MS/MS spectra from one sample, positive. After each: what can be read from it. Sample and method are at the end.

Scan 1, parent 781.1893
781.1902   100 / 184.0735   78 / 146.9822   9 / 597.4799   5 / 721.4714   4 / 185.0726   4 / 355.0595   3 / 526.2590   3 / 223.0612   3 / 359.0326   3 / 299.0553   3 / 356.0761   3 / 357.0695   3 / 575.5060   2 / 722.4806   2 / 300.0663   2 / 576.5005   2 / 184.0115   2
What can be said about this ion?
Likely siloxane background ion. A better scan would help confirm this. It comes off at 8.9 min.

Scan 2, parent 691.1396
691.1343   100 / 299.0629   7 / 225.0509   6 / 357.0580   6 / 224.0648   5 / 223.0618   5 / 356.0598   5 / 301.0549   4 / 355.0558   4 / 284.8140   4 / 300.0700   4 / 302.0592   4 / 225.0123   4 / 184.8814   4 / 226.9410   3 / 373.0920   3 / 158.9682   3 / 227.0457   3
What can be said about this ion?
Likely inorganic or metal-containing ion. A better scan would help confirm this. It comes off at 9.1 min.

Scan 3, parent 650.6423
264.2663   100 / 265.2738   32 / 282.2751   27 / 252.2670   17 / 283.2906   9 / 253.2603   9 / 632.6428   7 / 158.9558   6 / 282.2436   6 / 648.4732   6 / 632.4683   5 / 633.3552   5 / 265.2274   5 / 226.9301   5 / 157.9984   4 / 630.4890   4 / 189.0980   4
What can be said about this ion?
Ion formula C42H84NO3+; adduct and structure open. A better scan would help confirm this. It comes off at 9.5 min.

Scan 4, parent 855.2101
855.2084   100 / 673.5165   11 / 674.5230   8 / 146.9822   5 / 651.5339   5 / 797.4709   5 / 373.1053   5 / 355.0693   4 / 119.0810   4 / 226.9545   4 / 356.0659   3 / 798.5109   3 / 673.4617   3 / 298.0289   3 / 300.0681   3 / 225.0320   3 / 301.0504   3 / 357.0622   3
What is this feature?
Ion formula probably C42H40NaO18+. A better scan would help confirm this. It comes off at 9.2 min.

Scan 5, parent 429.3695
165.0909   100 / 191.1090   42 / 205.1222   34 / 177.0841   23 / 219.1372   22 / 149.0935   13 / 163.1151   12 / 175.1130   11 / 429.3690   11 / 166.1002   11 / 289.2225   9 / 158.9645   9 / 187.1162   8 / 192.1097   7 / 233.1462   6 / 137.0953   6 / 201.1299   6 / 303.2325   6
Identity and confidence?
Ion formula probably C29H49O2+. It comes off at 8.8 min.
Annotated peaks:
  303.2325 = C20H31O2+ loss of C9H18
  219.1372 = C14H19O2+
  205.1222 = C13H17O2+
  201.1299 = C14H17O+
  191.1090 = C12H15O2+
  175.1130 = C12H15O+
  165.0909 = C10H13O2+
  137.0953 = C9H13O+

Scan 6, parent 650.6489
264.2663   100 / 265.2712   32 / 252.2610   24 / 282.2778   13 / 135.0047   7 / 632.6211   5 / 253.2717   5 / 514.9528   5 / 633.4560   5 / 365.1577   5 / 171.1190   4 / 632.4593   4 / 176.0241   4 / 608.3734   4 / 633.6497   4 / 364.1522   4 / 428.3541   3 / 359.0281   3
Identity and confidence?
Ion formula probably C42H84NO3+. A better scan would help confirm this. It comes off at 9.5 min.

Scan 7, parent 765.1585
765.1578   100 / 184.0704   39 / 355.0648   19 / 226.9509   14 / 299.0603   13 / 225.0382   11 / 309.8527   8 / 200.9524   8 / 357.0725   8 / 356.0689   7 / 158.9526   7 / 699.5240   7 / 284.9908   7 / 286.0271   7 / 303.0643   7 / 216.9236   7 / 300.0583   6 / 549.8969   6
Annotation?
Likely siloxane background ion. A better scan would help confirm this. It comes off at 9.5 min.

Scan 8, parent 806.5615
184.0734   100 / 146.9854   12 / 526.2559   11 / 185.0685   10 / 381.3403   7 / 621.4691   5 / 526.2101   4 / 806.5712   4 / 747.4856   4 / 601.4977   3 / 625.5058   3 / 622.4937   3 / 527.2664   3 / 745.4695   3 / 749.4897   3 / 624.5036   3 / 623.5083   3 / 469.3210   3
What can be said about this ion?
A weak lead: PC 38:6, C46H80NO8P, [M+H]+. It comes off at 8.8 min.
Annotated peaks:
  806.5712 = precursor
  526.2559 = C26H41NO8P+
  184.0734 = C5H15NO4P+
  146.9854 = C4H4O4P+

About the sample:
Source given for the study: animalia
MS platform: maXis
Preparation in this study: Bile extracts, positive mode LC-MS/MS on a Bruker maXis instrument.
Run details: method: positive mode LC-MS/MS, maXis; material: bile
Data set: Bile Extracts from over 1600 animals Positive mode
Tags: Bile Acids, Animals, Bile Salts
